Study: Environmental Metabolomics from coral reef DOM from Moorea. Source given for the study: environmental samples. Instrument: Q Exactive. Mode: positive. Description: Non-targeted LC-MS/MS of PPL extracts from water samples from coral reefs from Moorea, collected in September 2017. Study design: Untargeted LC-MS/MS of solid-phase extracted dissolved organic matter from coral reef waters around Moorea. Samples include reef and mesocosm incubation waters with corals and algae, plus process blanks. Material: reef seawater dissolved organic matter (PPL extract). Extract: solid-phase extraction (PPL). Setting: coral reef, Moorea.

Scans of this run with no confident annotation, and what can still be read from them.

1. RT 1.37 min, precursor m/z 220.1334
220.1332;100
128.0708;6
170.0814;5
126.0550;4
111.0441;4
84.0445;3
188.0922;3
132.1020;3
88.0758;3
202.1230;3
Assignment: Ion C13H18NO2+, likely [M+H]+ of C13H17NO2; structure open.

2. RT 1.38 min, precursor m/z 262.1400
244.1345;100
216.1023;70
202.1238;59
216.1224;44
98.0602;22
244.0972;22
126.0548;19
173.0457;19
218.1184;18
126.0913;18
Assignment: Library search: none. No formula scored well. Small ions: 126.0913 C7H12NO+, 126.0548 C6H8NO2+, 98.0602 C5H8NO+.

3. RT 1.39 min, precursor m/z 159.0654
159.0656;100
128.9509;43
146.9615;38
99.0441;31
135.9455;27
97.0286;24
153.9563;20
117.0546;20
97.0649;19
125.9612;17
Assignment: The ion is C7H11O4+. May be an in-source fragment.

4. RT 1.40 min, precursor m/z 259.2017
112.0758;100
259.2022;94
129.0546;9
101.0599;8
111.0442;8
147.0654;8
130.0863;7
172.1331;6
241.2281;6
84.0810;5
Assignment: Ion formula probably C13H27N2O3+.

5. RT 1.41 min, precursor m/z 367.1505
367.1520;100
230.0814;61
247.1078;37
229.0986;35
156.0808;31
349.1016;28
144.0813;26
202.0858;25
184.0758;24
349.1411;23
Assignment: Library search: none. No formula scored well. Precursor loses H2O to 349.1411. Small ions: 156.0808 C11H10N+, 144.0813 C10H10N+.

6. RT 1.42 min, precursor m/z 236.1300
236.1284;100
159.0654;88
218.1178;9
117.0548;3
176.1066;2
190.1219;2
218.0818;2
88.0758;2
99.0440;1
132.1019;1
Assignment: Ion C13H18NO3+, likely [M+H]+ of C13H17NO3; structure open.

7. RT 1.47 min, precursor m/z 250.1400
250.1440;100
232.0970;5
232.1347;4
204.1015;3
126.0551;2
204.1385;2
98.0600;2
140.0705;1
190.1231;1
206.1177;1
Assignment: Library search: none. No formula scored well. Small ions: 140.0705 C7H10NO2+, 126.0551 C6H8NO2+, 98.0600 C5H8NO+.

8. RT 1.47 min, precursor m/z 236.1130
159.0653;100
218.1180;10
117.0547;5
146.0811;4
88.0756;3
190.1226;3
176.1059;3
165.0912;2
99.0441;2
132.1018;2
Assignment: Likely triacetin, CC(=O)OCC(COC(C)=O)OC(C)=O (C9H14O6, [M+NH4]+).
Chance of each structure for C9H14O6 [M+NH4]+: triacetin, CC(=O)OCC(COC(C)=O)OC(C)=O (81%); 1,1-diacetyloxypropan-2-yl acetate, CC(=O)OC(C)C(OC(C)=O)OC(C)=O (4%); other (15%)
